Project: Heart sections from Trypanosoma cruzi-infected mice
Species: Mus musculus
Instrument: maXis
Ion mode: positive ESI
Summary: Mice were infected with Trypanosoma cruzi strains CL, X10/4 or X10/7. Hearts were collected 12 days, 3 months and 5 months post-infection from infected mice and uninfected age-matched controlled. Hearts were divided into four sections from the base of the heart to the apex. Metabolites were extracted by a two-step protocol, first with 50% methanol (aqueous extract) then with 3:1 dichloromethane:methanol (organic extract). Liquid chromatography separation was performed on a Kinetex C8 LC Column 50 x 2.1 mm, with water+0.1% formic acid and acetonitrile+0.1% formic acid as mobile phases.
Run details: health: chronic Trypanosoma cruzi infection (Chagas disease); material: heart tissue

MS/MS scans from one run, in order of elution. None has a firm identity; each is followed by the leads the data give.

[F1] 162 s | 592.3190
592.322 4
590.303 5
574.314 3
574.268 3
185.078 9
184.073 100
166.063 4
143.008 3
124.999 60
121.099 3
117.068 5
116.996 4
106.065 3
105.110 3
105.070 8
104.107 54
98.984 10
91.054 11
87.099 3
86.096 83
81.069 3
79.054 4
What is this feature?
[M+H]+ of C28H50NO10P; a weak lead is 2-(prostaglandin H2)-glycero-3-phosphocholine, CCCCCC(O)C=CC1C2CC(OO2)C1CC=CCCCC(=O)OC(CO)COP(=O)([O-])OCC[N+](C)(C)C or something close to it. Confidence 0.51.
Chance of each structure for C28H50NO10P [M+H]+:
- 2-(prostaglandin H2)-glycero-3-phosphocholine, CCCCCC(O)C=CC1C2CC(OO2)C1CC=CCCCC(=O)OC(CO)COP(=O)([O-])OCC[N+](C)(C)C: 0.16
- 2-(prostaglandin E2)-glycero-3-phosphocholine, CCCCCC(O)C=CC1C(O)CC(=O)C1CC=CCCCC(=O)OC(CO)COP(=O)([O-])OCC[N+](C)(C)C: 0.12
- other: 0.72
Peak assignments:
- 86.096 C5H12N+
- 91.054 C7H7+
- 98.984 H4O4P+
- 104.107 C5H14NO+
- 105.070 C8H9+
- 124.999 C2H6O4P+
- 184.073 C5H15NO4P+
- 592.322 precursor

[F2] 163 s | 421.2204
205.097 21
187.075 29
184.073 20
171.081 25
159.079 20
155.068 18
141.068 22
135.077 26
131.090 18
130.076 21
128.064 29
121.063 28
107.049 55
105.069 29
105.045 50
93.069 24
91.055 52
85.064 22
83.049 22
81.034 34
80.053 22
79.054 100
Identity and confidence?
Best ion formula, uncertain: C23H33O7+. This scan alone may not settle the call. Confidence 0.76.
Peak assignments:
- 79.054 C6H7+
- 81.034 C5H5O+
- 83.049 C5H7O+
- 85.064 C5H9O+
- 91.055 C7H7+
- 93.069 C7H9+
- 105.069 C8H9+
- 107.049 C7H7O+
- 159.079 C11H11O+
- 171.081 C12H11O+
- 187.075 C12H11O2+

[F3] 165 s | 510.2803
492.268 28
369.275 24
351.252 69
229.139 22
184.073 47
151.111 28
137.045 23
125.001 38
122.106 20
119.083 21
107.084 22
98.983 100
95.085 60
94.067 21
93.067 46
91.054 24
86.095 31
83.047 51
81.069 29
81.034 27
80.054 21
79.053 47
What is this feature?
Precursor loses H2O to 492.268. Low-mass fragments fit 86.095 C5H12N+. Ranked ion formulas (unconfirmed): C28H41NNaO6+ 0.16. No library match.

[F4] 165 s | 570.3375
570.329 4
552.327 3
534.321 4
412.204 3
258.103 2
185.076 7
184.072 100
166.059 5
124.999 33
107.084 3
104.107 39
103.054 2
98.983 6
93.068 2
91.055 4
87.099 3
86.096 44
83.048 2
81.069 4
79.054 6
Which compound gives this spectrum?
Low-mass fragments fit 104.107 C5H14NO+, 86.096 C5H12N+. Commonly read as 104.107 (choline), though other structures fit. No confident formula. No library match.

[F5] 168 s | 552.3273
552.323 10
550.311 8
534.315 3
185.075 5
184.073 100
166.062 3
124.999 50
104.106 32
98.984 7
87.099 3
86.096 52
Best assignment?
Tentatively the lipid PC 18:1;O (C26H50NO9P, [M+H]+). Confidence 0.75.
Peak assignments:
- 86.096 C5H12N+
- 98.984 H4O4P+
- 104.106 C5H14NO+
- 124.999 C2H6O4P+
- 184.073 C5H15NO4P+

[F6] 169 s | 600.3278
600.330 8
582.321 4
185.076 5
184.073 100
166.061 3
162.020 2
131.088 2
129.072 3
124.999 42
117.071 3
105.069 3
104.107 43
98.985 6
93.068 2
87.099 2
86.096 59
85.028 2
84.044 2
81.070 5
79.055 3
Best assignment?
Ion C30H51NO9P+, likely [M+H]+ of C30H50NO9P; structure open. Confidence 0.72.
Peak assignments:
- 81.070 C6H9+
- 86.096 C5H12N+
- 98.985 H4O4P+
- 104.107 C5H14NO+
- 124.999 C2H6O4P+
- 184.073 C5H15NO4P+
- 582.321 C30H49NO8P+ loss of H2O
- 600.330 precursor

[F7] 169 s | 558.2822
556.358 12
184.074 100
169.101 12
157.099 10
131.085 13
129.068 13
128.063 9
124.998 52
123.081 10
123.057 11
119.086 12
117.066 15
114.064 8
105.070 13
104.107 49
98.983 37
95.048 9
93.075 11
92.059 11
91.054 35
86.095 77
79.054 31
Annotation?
Low-mass fragments fit 119.086 C9H11+, 105.070 C8H9+, 104.107 C5H14NO+, 86.095 C5H12N+. Commonly read as 104.107 (choline), though other structures fit. No confident formula. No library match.

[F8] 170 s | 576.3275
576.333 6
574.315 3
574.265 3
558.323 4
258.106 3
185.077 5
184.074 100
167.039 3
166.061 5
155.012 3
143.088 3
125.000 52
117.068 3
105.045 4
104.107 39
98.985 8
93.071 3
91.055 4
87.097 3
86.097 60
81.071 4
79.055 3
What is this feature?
Ion C28H51NO9P+, likely [M+H]+ of C28H50NO9P; structure open. Confidence 0.94.
Peak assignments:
- 81.071 C6H9+
- 86.097 C5H12N+
- 98.985 H4O4P+
- 104.107 C5H14NO+
- 125.000 C2H6O4P+
- 184.074 C5H15NO4P+
- 558.323 C28H49NO8P+ loss of H2O
- 576.333 precursor

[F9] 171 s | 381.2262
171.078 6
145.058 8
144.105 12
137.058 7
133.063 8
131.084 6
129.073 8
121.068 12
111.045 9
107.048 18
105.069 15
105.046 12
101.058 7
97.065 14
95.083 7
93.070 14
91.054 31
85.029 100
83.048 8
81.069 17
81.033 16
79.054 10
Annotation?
Ion C21H33O6+, likely [M+H]+ of C21H32O6; structure open. This scan alone may not settle the call. Confidence 0.78.
Peak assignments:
- 79.054 C6H7+
- 81.033 C5H5O+
- 81.069 C6H9+
- 83.048 C5H7O+
- 85.029 C4H5O2+
- 91.054 C7H7+
- 93.070 C7H9+
- 97.065 C6H9O+
- 105.069 C8H9+
- 107.048 C7H7O+
- 111.045 C6H7O2+
- 131.084 C10H11+

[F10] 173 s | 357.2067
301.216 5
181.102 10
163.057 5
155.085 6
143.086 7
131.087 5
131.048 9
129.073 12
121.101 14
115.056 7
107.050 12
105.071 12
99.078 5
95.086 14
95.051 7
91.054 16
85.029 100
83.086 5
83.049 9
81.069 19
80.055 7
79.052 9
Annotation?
Best ion formula, uncertain: C20H30NaO4+. Another ion of the same compound would help confirm this. Confidence 0.89.
Peak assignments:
- 83.049 C5H7O+
- 83.086 C6H11+
- 85.029 C4H5O2+
- 91.054 C7H7+
- 95.051 C6H7O+
- 95.086 C7H11+
- 105.071 C8H9+
- 107.050 C7H7O+
- 121.101 C9H13+
- 143.086 C11H11+
- 155.085 C12H11+
- 181.102 C14H13+ loss of C6H17NaO4

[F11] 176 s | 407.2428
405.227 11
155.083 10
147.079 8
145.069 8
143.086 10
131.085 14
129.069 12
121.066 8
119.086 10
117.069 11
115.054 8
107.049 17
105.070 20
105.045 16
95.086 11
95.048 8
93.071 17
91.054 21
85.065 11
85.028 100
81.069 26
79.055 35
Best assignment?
Ion C23H35O6+, likely [M+H]+ of C23H34O6; structure open. Confidence 0.72.
Peak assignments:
- 79.055 C6H7+
- 81.069 C6H9+
- 85.028 C4H5O2+
- 85.065 C5H9O+
- 91.054 C7H7+
- 93.071 C7H9+
- 95.048 C6H7O+
- 95.086 C7H11+
- 105.070 C8H9+
- 107.049 C7H7O+
- 115.054 C9H7+
- 117.069 C9H9+
- 119.086 C9H11+
- 121.066 C8H9O+
- 129.069 C10H9+
- 131.085 C10H11+
- 143.086 C11H11+
- 147.079 C10H11O+

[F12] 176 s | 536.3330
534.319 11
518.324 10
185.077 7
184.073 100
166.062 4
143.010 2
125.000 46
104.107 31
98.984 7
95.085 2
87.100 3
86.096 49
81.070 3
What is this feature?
Ion C26H51NO8P+, likely [M+H]+ of C26H50NO8P; structure open. Confidence 0.99.
Peak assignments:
- 86.096 C5H12N+
- 98.984 H4O4P+
- 104.107 C5H14NO+
- 125.000 C2H6O4P+
- 184.073 C5H15NO4P+
- 518.324 C26H49NO7P+ loss of H2O

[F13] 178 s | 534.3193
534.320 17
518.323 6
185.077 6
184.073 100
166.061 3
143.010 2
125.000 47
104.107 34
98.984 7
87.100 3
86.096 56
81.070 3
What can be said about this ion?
Likely the lipid PC 18:2 (C26H48NO8P, [M+H]+). Confidence 0.71.
Peak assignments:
- 86.096 C5H12N+
- 98.984 H4O4P+
- 104.107 C5H14NO+
- 125.000 C2H6O4P+
- 184.073 C5H15NO4P+
- 534.320 precursor

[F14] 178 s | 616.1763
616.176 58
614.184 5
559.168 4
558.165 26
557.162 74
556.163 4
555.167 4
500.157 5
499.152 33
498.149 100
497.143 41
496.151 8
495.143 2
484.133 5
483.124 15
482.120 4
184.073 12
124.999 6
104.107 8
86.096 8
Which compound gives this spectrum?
Low-mass fragments fit 104.107 C5H14NO+, 86.096 C5H12N+. No confident formula. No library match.

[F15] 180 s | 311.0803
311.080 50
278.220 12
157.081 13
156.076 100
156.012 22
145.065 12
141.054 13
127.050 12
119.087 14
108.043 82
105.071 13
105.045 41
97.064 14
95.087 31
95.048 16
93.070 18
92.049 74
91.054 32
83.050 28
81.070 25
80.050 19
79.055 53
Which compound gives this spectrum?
Likely Sulfadimethoxine, COc1cc(NS(=O)(=O)c2ccc(N)cc2)nc(OC)n1 (C12H14N4O4S, [M+H]+). Confidence 0.82.
Chance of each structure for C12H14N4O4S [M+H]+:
- Sulfadimethoxine, COc1cc(NS(=O)(=O)c2ccc(N)cc2)nc(OC)n1: 0.82
- sulphamoprine, COc1cc(OC)nc(NS(=O)(=O)c2ccc(N)cc2)n1: 0.09
- other: 0.09
Peak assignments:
- 79.055 C6H7+
- 80.050 C5H6N+
- 81.070 C6H9+
- 83.050 C5H7O+
- 91.054 C7H7+
- 92.049 C6H6N+ from *c1ccc(N)cc1
- 93.070 C7H9+
- 95.048 C6H7O+
- 95.087 C7H11+
- 97.064 C6H9O+
- 105.045 C6H5N2+
- 105.071 C8H9+
- 119.087 C9H11+ loss of C3H4N4O4S
- 127.050 C5H7N2O2+ loss of C7H8N2O2S
- 141.054 C7H9O3+ loss of C5H6N4OS
- 145.065 C10H9O+ loss of C2H6N4O3S
- 156.012 C6H6NO2S+ from *S(=O)(=O)c1ccc(N)cc1
- 156.076 C6H10N3O2+ from *Nc1cc(OC)nc(OC)n1
- 311.080 precursor

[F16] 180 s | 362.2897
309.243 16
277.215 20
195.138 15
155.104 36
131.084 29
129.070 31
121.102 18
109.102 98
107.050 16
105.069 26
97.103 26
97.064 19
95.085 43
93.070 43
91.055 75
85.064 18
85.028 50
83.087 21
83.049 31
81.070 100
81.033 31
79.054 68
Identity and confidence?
Likely the lipid FA 18:1;O3 methyl ester (C19H36O5, [M+NH4]+). Confidence 0.76.
Peak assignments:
- 79.054 C6H7+
- 81.033 C5H5O+
- 81.070 C6H9+
- 83.049 C5H7O+
- 83.087 C6H11+
- 85.028 C4H5O2+
- 85.064 C5H9O+
- 91.055 C7H7+
- 93.070 C7H9+
- 95.085 C7H11+
- 97.064 C6H9O+
- 105.069 C8H9+
- 107.050 C7H7O+
- 109.102 C8H13+
- 121.102 C9H13+
- 129.070 C10H9+
- 131.084 C10H11+
- 195.138 C12H19O2+ loss of C7H21NO3
- 277.215 C18H29O2+ loss of CH11NO3
- 309.243 C19H33O3+ loss of 2 H2O + NH3

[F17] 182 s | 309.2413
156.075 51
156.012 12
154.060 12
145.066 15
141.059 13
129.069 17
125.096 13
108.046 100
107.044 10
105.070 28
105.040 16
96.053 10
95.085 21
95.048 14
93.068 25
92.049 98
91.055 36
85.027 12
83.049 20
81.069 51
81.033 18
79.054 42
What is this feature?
Composition C19H33O3+; not identified further. Some main peaks are unassigned, so the spectrum may be mixed.

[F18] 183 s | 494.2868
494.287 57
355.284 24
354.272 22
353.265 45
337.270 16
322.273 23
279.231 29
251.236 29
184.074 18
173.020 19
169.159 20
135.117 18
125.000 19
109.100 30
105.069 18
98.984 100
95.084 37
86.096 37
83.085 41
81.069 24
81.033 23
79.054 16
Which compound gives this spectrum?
Best ion formula, uncertain: C23H45NO8P+. Confidence 0.55.
Peak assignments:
- 79.054 C6H7+
- 81.033 C5H5O+
- 81.069 C6H9+
- 83.085 C6H11+
- 86.096 C5H12N+
- 95.084 C7H11+
- 98.984 H4O4P+
- 105.069 C8H9+
- 109.100 C8H13+
- 125.000 C2H6O4P+
- 135.117 C10H15+
- 169.159 C11H21O+
- 173.020 C3H10O6P+
- 251.236 C17H31O+
- 279.231 C18H31O2+
- 322.273 C20H36NO2+ loss of C3H9O6P
- 355.284 C21H39O4+ loss of C2H6NO4P
- 494.287 precursor

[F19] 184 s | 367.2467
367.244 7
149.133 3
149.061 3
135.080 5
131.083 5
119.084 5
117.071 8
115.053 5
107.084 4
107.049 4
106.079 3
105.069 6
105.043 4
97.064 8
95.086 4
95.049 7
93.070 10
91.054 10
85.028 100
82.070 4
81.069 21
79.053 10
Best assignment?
Best ion formula, uncertain: C21H35O5+. This scan alone may not settle the call. Confidence 0.88.
Peak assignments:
- 79.053 C6H7+
- 81.069 C6H9+
- 85.028 C4H5O2+
- 91.054 C7H7+
- 93.070 C7H9+
- 95.049 C6H7O+
- 97.064 C6H9O+
- 105.069 C8H9+
- 107.084 C8H11+
- 115.053 C9H7+
- 117.071 C9H9+
- 119.084 C9H11+
- 135.080 C9H11O+
- 367.244 precursor

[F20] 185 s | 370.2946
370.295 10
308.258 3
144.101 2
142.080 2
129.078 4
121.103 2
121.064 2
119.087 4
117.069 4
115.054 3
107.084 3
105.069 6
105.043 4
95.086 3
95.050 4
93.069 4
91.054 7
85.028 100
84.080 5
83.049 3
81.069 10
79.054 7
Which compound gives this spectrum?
Likely the lipid CAR 14:1 (C21H40NO4, [M]+). Confidence 0.72.
Peak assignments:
- 79.054 C6H7+
- 81.069 C6H9+
- 84.080 C5H10N+
- 85.028 C4H5O2+
- 91.054 C7H7+
- 93.069 C7H9+
- 95.050 C6H7O+
- 105.069 C8H9+
- 117.069 C9H9+
- 370.295 precursor

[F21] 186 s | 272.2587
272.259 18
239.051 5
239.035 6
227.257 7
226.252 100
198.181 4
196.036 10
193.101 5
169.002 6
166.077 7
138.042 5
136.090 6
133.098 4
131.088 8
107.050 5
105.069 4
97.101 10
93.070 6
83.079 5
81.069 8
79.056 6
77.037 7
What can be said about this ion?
Ion C16H34NO2+, likely [M+H]+ of C16H33NO2; structure open. Confidence 0.79.
Peak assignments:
- 81.069 C6H9+ loss of C10H25NO2
- 93.070 C7H9+ loss of C9H25NO2
- 97.101 C7H13+ loss of C9H21NO2
- 226.252 C15H32N+ loss of CH2O2
- 272.259 precursor

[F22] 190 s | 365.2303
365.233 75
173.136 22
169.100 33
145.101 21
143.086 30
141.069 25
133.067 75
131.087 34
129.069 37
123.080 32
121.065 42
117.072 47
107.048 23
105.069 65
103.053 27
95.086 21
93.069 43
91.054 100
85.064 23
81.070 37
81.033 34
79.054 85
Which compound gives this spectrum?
Ion C21H33O5+, likely [M+H]+ of C21H32O5; structure open. This scan alone may not settle the call. Confidence 0.72.
Peak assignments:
- 79.054 C6H7+
- 81.033 C5H5O+
- 81.070 C6H9+
- 85.064 C5H9O+
- 91.054 C7H7+
- 93.069 C7H9+
- 95.086 C7H11+
- 103.053 C8H7+
- 105.069 C8H9+
- 107.048 C7H7O+
- 121.065 C8H9O+
- 123.080 C8H11O+
- 129.069 C10H9+
- 131.087 C10H11+
- 141.069 C11H9+
- 143.086 C11H11+
- 145.101 C11H13+
- 169.100 C13H13+ loss of C8H20O5
- 365.233 precursor
